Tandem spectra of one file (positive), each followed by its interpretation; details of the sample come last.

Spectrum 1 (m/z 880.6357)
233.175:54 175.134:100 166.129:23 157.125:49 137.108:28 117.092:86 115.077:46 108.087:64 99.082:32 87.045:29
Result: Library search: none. No confident formula. By mass alone: 137.108 C8H13N2+, 87.045 C4H7O2+. RT = 633 s

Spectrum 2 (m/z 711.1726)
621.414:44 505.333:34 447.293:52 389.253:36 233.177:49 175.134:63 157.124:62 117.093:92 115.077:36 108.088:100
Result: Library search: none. No confident formula. By mass alone: 157.124 C9H17O2+. RT = 595 s

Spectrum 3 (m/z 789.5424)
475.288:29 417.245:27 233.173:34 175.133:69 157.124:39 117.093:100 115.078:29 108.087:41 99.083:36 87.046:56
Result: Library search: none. No confident formula. By mass alone: 157.124 C9H17O2+, 117.093 C6H13O2+, 87.046 C4H7O2+. RT = 593 s

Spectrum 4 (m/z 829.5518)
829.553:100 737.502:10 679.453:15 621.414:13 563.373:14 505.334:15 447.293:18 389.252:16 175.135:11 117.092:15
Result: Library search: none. No confident formula. RT = 607 s

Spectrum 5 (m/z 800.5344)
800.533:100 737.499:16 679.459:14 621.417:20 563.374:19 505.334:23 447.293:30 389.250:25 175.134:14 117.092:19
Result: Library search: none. No confident formula. RT = 592 s

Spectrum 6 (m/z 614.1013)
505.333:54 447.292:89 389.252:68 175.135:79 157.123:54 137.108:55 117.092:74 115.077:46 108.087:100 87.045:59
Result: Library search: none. No confident formula. By mass alone: 115.077 C6H11O2+, 87.045 C4H7O2+. RT = 643 s

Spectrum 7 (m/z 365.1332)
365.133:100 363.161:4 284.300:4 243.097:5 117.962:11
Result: Tentative composition C20H22NaO5+. This scan alone may not settle the call. RT = 677 s

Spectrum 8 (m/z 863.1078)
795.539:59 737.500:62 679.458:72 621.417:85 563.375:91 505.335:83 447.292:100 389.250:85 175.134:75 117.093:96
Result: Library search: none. No confident formula. RT = 614 s

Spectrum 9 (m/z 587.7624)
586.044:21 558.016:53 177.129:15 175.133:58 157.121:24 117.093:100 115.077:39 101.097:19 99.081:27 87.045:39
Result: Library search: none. No confident formula. By mass alone: 115.077 C6H11O2+, 87.045 C4H7O2+. RT = 631 s

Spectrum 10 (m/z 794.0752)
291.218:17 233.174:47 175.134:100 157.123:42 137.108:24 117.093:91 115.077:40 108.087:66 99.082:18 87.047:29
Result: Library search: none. No confident formula. By mass alone: 115.077 C6H11O2+. RT = 586 s

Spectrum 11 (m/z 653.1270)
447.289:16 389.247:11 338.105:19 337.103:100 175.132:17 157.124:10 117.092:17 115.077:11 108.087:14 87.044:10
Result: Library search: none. No confident formula. By mass alone: 87.044 C4H7O2+. RT = 676 s

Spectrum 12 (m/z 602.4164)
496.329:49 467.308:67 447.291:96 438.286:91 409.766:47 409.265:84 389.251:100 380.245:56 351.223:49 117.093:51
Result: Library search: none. No confident formula. RT = 632 s

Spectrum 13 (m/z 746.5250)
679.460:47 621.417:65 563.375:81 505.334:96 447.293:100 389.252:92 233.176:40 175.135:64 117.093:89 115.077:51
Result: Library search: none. No confident formula. By mass alone: 115.077 C6H11O2+. RT = 564 s

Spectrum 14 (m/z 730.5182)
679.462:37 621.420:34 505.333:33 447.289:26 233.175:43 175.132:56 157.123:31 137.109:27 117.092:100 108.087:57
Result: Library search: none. No confident formula. By mass alone: 137.109 C8H13N2+. RT = 622 s

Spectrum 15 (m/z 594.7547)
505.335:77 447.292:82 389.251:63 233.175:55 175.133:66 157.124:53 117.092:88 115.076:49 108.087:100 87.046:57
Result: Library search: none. No confident formula. By mass alone: 157.124 C9H17O2+, 87.046 C4H7O2+. RT = 630 s

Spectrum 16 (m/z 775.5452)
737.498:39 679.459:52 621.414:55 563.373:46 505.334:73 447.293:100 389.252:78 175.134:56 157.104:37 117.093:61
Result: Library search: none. No confident formula. By mass alone: 117.093 C6H13O2+. RT = 573 s

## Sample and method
Organism or sample type: Homo sapiens
Acquired on: maXis
Sample: treatment: before probiotic supplement; method: C18 RP-UHPLC, positive, Bruker maXis Impact; clinical group: pregnant; material: rectal swab
Study: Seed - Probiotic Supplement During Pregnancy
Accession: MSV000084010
